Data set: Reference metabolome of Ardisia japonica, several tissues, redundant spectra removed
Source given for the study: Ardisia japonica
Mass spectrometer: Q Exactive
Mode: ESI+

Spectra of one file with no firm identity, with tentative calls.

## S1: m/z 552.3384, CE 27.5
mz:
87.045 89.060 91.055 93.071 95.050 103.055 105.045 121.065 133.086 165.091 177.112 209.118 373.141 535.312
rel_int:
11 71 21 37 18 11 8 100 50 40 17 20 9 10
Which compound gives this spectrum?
Likely OCCOCCOCCOCCOCCOCCOCCOCCOCCOCCOc1ccccc1 (C26H46O11, [M+NH4]+). (p = 0.73).
Peaks: 87.045 C4H7O2+ | 89.060 C4H9O2+ from *CCOCCO | 91.055 C7H7+ | 93.071 C7H9+ | 95.050 C6H7O+ from *Oc1ccccc1 | 103.055 C8H7+ | 121.065 C8H9O+ from *CCOc1ccccc1 | 133.086 C6H13O3+ from *CCOCCOCCO | 165.091 C10H13O2+ from *CCOCCOc1ccccc1 | 177.112 C8H17O4+ from *CCOCCOCCOCCO | 209.118 C12H17O3+ from *CCOCCOCCOc1ccccc1 | 535.312 C26H47O11+ (loss of NH3)
Ranked candidates for C26H46O11 [M+NH4]+: OCCOCCOCCOCCOCCOCCOCCOCCOCCOCCOc1ccccc1 (73%) | not listed (27%)

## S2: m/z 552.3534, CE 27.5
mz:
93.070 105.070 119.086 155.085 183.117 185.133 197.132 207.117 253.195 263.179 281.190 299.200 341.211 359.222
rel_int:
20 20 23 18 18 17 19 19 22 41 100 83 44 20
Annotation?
Ion formula probably C30H50NO8+. (p = 0.60).
Peaks: 93.070 C7H9+ | 105.070 C8H9+ | 119.086 C9H11+ | 155.085 C12H11+ | 183.117 C14H15+ | 185.133 C14H17+ | 197.132 C15H17+ | 207.117 C16H15+ | 253.195 C19H25+ | 263.179 C20H23+ | 281.190 C20H25O+ | 299.200 C20H27O2+ | 359.222 C22H31O4+

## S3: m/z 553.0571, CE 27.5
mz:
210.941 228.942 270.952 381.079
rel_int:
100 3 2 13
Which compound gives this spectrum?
Likely inorganic or metal-containing ion. (p = 0.80)

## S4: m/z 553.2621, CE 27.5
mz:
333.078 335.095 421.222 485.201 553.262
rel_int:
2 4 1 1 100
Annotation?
Likely formula C26H42O11 ([M+Na]+, ion C26H42NaO11+). Likely class: Prenol lipids. (p = 0.81).
Peaks: 333.078 C11H18NaO10+ | 335.095 C11H20NaO10+ | 421.222 C23H33O7+ | 553.262 precursor

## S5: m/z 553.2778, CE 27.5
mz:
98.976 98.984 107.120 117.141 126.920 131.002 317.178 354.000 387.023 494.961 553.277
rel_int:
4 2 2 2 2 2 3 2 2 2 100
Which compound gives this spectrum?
Ion formula probably C30H42NaO8+.

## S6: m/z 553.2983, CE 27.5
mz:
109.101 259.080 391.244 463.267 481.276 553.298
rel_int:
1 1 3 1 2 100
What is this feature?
Likely formula C27H46O10 ([M+Na]+, ion C27H46NaO10+). (p = 0.72).
Peaks: 109.101 C8H13+ | 391.244 C21H36NaO5+ | 463.267 C24H40NaO7+ (loss of C3H6O3) | 481.276 C24H42NaO8+ (loss of C3H4O2) | 553.298 precursor

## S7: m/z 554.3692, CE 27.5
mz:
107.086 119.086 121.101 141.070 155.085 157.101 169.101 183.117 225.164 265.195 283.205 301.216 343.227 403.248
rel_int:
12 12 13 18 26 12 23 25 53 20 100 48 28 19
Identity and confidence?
Fragments with one fitting formula: 169.101 C13H13+, 157.101 C12H13+, 155.085 C12H11+, 141.070 C11H9+, 121.101 C9H13+, 119.086 C9H11+, 107.086 C8H11+. No formula scored well. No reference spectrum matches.

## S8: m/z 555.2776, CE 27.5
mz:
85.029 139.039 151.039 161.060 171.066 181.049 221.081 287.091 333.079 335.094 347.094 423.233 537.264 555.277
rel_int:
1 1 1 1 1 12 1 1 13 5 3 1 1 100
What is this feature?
Ion formula probably C26H44NaO11+. (p = 0.58).
Peaks: 85.029 C4H5O2+ | 139.039 C7H7O3+ | 151.039 C8H7O3+ | 161.060 C10H9O2+ | 171.066 C8H11O4+ | 181.049 C9H9O4+ | 221.081 C12H13O4+ | 287.091 C16H15O5+ | 333.079 C11H18NaO10+ | 335.094 C11H20NaO10+ | 347.094 C12H20NaO10+ | 555.277 precursor

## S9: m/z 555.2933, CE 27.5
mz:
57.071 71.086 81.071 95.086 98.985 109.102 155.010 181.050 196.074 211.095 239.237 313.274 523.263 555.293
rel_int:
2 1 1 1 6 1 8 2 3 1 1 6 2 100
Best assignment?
Tentatively the lipid LPI 16:0 (C25H49O12P, [M+H-H2O]+). (p = 0.60).
Peaks: 57.071 C4H9+ | 71.086 C5H11+ | 81.071 C6H9+ | 95.086 C7H11+ | 98.985 H4O4P+ | 109.102 C8H13+ | 155.010 C3H8O5P+ | 181.050 C9H9O4+ | 196.074 C10H12O4+• | 239.237 C16H31O+ | 313.274 C19H37O3+ | 555.293 precursor

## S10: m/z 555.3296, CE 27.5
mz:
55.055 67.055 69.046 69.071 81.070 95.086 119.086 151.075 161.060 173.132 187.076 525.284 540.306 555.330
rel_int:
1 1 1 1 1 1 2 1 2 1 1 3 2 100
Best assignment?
Fragments with one fitting formula: 173.132 C13H17+, 119.086 C9H11+, 95.086 C7H11+, 81.070 C6H9+. Ranked ion formulas (unconfirmed): C31H48NaO7+ 0.19. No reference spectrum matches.

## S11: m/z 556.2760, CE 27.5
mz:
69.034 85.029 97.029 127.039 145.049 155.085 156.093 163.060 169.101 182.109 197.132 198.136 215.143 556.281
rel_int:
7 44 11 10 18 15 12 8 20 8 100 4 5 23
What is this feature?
Ranked ion formulas (unconfirmed): C27H42NO11+ 0.67. Assuming C27H42NO11+: fragments: 215.143 C15H19O+, 197.132 C15H17+, 169.101 C13H13+, 163.060 C6H11O5+, 155.085 C12H11+, 145.049 C6H9O4+, 127.039 C6H7O3+, 97.029 C5H5O2+, 85.029 C4H5O2+, 69.034 C4H5O+. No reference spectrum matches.

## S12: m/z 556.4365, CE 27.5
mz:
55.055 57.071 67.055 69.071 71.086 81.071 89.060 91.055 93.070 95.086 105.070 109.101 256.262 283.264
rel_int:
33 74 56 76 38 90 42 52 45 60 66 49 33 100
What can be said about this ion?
Ion formula probably C35H58NO4+. (p = 0.82).
Peaks: 55.055 C4H7+ | 57.071 C4H9+ | 67.055 C5H7+ | 69.071 C5H9+ | 71.086 C5H11+ | 81.071 C6H9+ | 91.055 C7H7+ | 93.070 C7H9+ | 95.086 C7H11+ | 105.070 C8H9+ | 109.101 C8H13+ | 283.264 C18H35O2+

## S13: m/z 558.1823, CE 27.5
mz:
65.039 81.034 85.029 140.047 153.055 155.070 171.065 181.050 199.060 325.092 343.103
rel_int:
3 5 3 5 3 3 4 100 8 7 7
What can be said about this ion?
[M+NH4]+ of C24H28O14; a weak lead is COc1cc(C(=O)OCC2OC(OC(=O)c3cc(OC)c(O)c(OC)c3)C(O)C(O)C2O)cc(OC)c1O or something close to it. Likely class: Tannins. (p = 0.52).
Peaks: 81.034 C5H5O+ | 171.065 C8H11O4+ | 181.050 C9H9O4+ | 199.060 C9H11O5+ | 325.092 C15H17O8+ | 343.103 C15H19O9+
Ranked candidates for C24H28O14 [M+NH4]+: COc1cc(C(=O)OCC2OC(Oc3c(OC)cc(C(=O)O)cc3OC)C(O)C(O)C2O)cc(OC)c1O (30%) | COc1cc(C(=O)OCC2OC(OC(=O)c3cc(OC)c(O)c(OC)c3)C(O)C(O)C2O)cc(OC)c1O (30%) | not listed (40%)

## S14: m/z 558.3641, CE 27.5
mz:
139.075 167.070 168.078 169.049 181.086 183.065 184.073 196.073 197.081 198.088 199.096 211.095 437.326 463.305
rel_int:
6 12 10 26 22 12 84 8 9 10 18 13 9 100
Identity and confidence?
Fragments with one fitting formula: 169.049 C8H9O4+, 139.075 C8H11O2+. No formula scored well. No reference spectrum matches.

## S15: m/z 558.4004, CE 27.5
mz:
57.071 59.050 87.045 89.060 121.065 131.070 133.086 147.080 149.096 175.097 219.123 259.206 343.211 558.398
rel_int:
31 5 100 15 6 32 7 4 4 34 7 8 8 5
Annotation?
Ion formula probably C30H56NO8+. (p = 0.77).
Peaks: 57.071 C4H9+ | 59.050 C3H7O+ | 87.045 C4H7O2+ | 121.065 C8H9O+ | 131.070 C6H11O3+ | 149.096 C10H13O+ | 175.097 C8H15O4+ | 219.123 C10H19O5+ | 259.206 C18H27O+ | 343.211 C18H31O6+ | 558.398 precursor

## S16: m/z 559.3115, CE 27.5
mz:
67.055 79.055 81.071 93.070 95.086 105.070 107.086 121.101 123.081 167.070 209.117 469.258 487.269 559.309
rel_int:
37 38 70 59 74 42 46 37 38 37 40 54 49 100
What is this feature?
Ion formula probably C28H47O11+. (p = 0.63).
Peaks: 67.055 C5H7+ | 79.055 C6H7+ | 81.071 C6H9+ | 93.070 C7H9+ | 95.086 C7H11+ | 105.070 C8H9+ | 107.086 C8H11+ | 121.101 C9H13+ | 123.081 C8H11O+ | 167.070 C9H11O3+ | 209.117 C12H17O3+ | 469.258 C28H37O6+ (loss of H10O5) | 487.269 C28H39O7+ (loss of H8O4) | 559.309 precursor

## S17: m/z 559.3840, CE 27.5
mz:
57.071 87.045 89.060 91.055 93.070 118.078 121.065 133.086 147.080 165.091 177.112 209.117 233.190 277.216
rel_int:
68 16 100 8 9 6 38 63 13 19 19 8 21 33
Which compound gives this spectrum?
Tentatively Anapoe-X-114, CC(C)(C)CC(C)(C)c1ccc(OCCOCCOCCOCCOCCOCCOCCOCCO)cc1 (C30H54O9, [M+H]+). Likely class: Benzene and substituted derivatives. (p = 0.70).
Peaks: 57.071 C4H9+ | 87.045 C4H7O2+ | 89.060 C4H9O2+ | 91.055 C7H7+ | 93.070 C7H9+ | 121.065 C8H9O+ | 133.086 C6H13O3+ | 147.080 C10H11O+ | 165.091 C10H13O2+ | 177.112 C8H17O4+ | 209.117 C12H17O3+ | 233.190 C16H25O+ | 277.216 C18H29O2+
Ranked candidates for C30H54O9 [M+H]+: Anapoe-X-114, CC(C)(C)CC(C)(C)c1ccc(OCCOCCOCCOCCOCCOCCOCCOCCO)cc1 (70%) | not listed (30%)

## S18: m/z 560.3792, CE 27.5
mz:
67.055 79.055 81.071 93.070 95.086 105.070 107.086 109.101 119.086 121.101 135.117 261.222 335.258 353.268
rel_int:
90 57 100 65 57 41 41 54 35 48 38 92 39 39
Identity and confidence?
Fragments with one fitting formula: 135.117 C10H15+, 121.101 C9H13+, 119.086 C9H11+, 109.101 C8H13+, 107.086 C8H11+, 105.070 C8H9+, 95.086 C7H11+, 93.070 C7H9+, 79.055 C6H7+. No formula scored well. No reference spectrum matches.

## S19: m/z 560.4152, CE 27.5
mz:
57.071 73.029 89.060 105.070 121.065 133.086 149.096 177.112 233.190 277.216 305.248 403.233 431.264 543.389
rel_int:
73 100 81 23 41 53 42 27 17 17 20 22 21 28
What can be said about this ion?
Ion formula probably C30H58NO8+. (p = 0.84).
Peaks: 57.071 C4H9+ | 73.029 C3H5O2+ | 105.070 C8H9+ | 121.065 C8H9O+ | 149.096 C10H13O+ | 233.190 C16H25O+ | 277.216 C18H29O2+ | 305.248 C20H33O2+ | 403.233 C20H35O8+ | 431.264 C22H39O8+ | 543.389 C30H55O8+ (loss of NH3)

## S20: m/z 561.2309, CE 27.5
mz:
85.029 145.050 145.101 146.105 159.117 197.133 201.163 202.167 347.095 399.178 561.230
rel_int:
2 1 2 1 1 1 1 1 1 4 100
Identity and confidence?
Likely formula C27H38O11 ([M+Na]+, ion C27H38NaO11+). (p = 0.73).
Peaks: 85.029 C4H5O2+ | 145.050 C6H9O4+ | 145.101 C11H13+ | 159.117 C12H15+ | 197.133 C15H17+ | 201.163 C15H21+ | 347.095 C12H20NaO10+ | 399.178 C21H28NaO6+ | 561.230 precursor

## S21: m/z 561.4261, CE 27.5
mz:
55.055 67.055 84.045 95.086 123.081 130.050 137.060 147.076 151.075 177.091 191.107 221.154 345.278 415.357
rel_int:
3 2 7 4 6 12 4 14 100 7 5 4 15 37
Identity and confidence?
Ion formula probably C33H57N2O5+. (p = 0.90).
Peaks: 84.045 C4H6NO+ | 123.081 C8H11O+ | 130.050 C5H8NO3+ | 147.076 C5H11N2O3+ | 151.075 C9H11O2+ | 177.091 C11H13O2+ | 191.107 C12H15O2+ | 345.278 C23H37O2+ | 415.357 C28H47O2+

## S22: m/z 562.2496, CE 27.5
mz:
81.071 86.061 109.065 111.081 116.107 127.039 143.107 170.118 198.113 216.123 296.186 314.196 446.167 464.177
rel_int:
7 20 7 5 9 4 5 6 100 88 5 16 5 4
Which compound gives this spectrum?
Ranked ion formulas (unconfirmed): C25H40NO13+ 0.86. Assuming C25H40NO13+: main product ions: 446.167 C19H28NO11+, 314.196 C16H28NO5+, 296.186 C16H26NO4+, 216.123 C10H18NO4+, 198.113 C10H16NO3+, 170.118 C9H16NO2+, 143.107 C8H15O2+, 127.039 C6H7O3+, 111.081 C7H11O+, 109.065 C7H9O+, 81.071 C6H9+. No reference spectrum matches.

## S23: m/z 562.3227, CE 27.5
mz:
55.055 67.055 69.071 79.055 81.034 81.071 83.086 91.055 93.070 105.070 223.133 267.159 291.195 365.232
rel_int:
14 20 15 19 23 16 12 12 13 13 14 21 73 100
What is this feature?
Likely formula C27H44O11 ([M+NH4]+, ion C27H48NO11+). (p = 0.87).
Peaks: 55.055 C4H7+ | 67.055 C5H7+ | 69.071 C5H9+ | 79.055 C6H7+ | 81.034 C5H5O+ | 81.071 C6H9+ | 83.086 C6H11+ | 91.055 C7H7+ | 93.070 C7H9+ | 105.070 C8H9+ | 223.133 C13H19O3+ | 267.159 C15H23O4+ | 291.195 C18H27O3+ | 365.232 C21H33O5+

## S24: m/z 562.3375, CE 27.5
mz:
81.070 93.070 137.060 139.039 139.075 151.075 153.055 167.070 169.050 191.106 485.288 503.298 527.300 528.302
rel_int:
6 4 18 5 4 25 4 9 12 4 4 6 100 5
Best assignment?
Ion formula probably C31H48NO8+. (p = 0.84).
Peaks: 81.070 C6H9+ | 137.060 C8H9O2+ | 139.039 C7H7O3+ | 139.075 C8H11O2+ | 151.075 C9H11O2+ | 167.070 C9H11O3+ | 169.050 C8H9O4+ | 485.288 C29H41O6+ (loss of C2H7NO2) | 527.300 C31H43O7+ (loss of H2O + NH3)

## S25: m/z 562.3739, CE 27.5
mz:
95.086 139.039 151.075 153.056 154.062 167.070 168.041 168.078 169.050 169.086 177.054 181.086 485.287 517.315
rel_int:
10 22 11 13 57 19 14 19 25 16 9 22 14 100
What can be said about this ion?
Neutral losses: C2H7N to 517.315. Ranked ion formulas (unconfirmed): C32H52NO7+ 0.65. Assuming C32H52NO7+: main product ions: 517.315 C30H45O7+, 181.086 C10H13O3+, 177.054 C10H9O3+, 169.086 C9H13O3+, 169.050 C8H9O4+, 167.070 C9H11O3+, 153.056 C8H9O3+, 151.075 C9H11O2+, 139.039 C7H7O3+, 95.086 C7H11+. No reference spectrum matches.

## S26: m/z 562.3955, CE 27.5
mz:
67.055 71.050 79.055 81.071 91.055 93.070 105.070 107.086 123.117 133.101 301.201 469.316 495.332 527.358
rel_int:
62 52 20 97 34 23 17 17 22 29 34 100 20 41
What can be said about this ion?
Neutral losses: H2O + NH3 to 527.358. Fragments with one fitting formula: 133.101 C10H13+, 123.117 C9H15+, 107.086 C8H11+, 105.070 C8H9+, 93.070 C7H9+, 91.055 C7H7+. No formula scored well. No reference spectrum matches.

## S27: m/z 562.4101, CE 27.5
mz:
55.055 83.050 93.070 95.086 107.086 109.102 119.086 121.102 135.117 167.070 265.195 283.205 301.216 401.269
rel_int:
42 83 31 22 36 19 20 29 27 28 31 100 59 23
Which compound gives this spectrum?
Ion formula probably C33H56NO6+. (p = 0.85).
Peaks: 55.055 C4H7+ | 83.050 C5H7O+ | 93.070 C7H9+ | 95.086 C7H11+ | 107.086 C8H11+ | 109.102 C8H13+ | 119.086 C9H11+ | 121.102 C9H13+ | 135.117 C10H15+ | 167.070 C9H11O3+ | 265.195 C20H25+ | 283.205 C20H27O+ | 301.216 C20H29O2+ | 401.269 C25H37O4+

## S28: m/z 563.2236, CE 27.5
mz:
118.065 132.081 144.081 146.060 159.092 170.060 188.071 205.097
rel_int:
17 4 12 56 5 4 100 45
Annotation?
Ranked ion formulas (unconfirmed): C27H35N2O11+ 0.65. Assuming C27H35N2O11+: main product ions: 205.097 C11H13N2O2+, 188.071 C11H10NO2+, 170.060 C11H8NO+, 159.092 C10H11N2+, 146.060 C9H8NO+, 144.081 C10H10N+, 132.081 C9H10N+, 118.065 C8H8N+. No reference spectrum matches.

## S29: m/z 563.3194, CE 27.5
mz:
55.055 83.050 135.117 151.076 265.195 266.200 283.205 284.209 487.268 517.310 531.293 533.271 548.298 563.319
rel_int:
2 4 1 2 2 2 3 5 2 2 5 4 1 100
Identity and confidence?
Ion formula probably C29H48NaO9+. (p = 0.60).
Peaks: 55.055 C4H7+ | 83.050 C5H7O+ | 135.117 C10H15+ | 151.076 C9H11O2+ | 265.195 C20H25+ | 283.205 C20H27O+ | 531.293 C28H44NaO8+ (loss of CH4O) | 533.271 C27H42NaO9+ (loss of C2H6) | 548.298 C28H45NaO9+• | 563.319 precursor
